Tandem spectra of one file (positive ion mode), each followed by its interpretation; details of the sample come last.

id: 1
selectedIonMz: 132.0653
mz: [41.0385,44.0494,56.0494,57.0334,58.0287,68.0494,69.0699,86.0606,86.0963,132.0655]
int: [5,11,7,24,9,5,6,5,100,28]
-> The ion is C5H10NO3+. Some main peaks are unassigned, so the spectrum may be mixed. The spectrum may be mixed. Retention 1098 s. CE 50.

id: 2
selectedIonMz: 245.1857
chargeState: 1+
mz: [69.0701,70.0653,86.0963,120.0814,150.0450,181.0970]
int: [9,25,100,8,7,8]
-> [M+H]+ of C12H24N2O3; a weak lead is H-Leu-Ile-OH, CCC(C)C(NC(=O)C(N)CC(C)C)C(=O)O or something close to it. Retention 1098 s. CE 50.
Peak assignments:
120.0814 C8H10N+
86.0963 C5H12N+
70.0653 C4H8N+
69.0701 C5H9+

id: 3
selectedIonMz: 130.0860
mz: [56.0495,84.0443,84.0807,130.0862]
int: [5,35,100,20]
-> [M+H]+ of C6H11NO2; best candidate, uncertain: Pipecolic acid, O=C(O)C1CCCCN1. Class: Carboxylic acids and derivatives. Retention 1098 s. CE 50.
Possible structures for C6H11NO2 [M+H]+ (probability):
70% Pipecolic acid, O=C(O)C1CCCCN1
30% other
Peak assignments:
130.0862 C6H12NO2+ (precursor)
84.0807 C5H10N+ (loss of CH2O2)
84.0443 C4H6NO+ (loss of C2H6O)
56.0495 C3H6N+ (loss of C3H6O2)

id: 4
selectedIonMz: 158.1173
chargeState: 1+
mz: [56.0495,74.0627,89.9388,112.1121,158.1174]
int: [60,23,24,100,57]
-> C8H16NO2+; most likely C8H15NO2 as [M+H]+. No structure assigned. Class: Carboxylic acids and derivatives. Retention 1098 s. CE 50.
Peak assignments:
158.1174 C8H16NO2+ (precursor)
112.1121 C7H14N+ (loss of CH2O2)
56.0495 C3H6N+

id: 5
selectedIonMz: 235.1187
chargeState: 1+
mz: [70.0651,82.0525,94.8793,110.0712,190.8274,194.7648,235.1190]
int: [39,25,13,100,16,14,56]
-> Likely Cyclo(his-pro), O=C1C(Cc2cnc[nH]2)N=C(O)C2CCCN12 (C11H14N4O2, [M+H]+). Class: Carboxylic acids and derivatives. Retention 1098 s. CE 50.
Possible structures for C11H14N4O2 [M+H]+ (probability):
82% Cyclo(his-pro), O=C1C(Cc2cnc[nH]2)N=C(O)C2CCCN12
18% other
Peak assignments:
235.1190 C11H15N4O2+ (precursor)
110.0712 C5H8N3+ histidine immonium
70.0651 C4H8N+ pyrrolinium (proline/pyrrolidine immonium)

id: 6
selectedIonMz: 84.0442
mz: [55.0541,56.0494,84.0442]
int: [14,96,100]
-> C4H6NO+; most likely C4H5NO as [M+H]+. No structure assigned. The spectrum may be mixed. Retention 1098 s. CE 50.
Peak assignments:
84.0442 C4H6NO+ (precursor)
56.0494 C3H6N+ (loss of CO)

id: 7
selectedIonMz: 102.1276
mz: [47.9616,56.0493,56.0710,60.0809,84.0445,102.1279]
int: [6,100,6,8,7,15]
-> The ion is C6H16N+. The spectrum may be mixed. Retention 1098 s. CE 50.

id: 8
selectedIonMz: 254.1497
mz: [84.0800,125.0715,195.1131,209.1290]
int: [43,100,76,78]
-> Best ion formula, uncertain: C12H20N3O3+. A better scan would help confirm this. Retention 1098 s. CE 50.
Peak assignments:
209.1290 C11H17N2O2+ (loss of CH3NO)
195.1131 C10H15N2O2+ (loss of C2H5NO)
125.0715 C6H9N2O+
84.0800 C5H10N+

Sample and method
Sample origin: Escherichia coli
Acquired on: Thermo Orbitrap Exploris 240
Sample: treatment: untreated growth control; material: culture supernatant; strain: clinical isolate; time: 2 h; timepoint: 2h
Study: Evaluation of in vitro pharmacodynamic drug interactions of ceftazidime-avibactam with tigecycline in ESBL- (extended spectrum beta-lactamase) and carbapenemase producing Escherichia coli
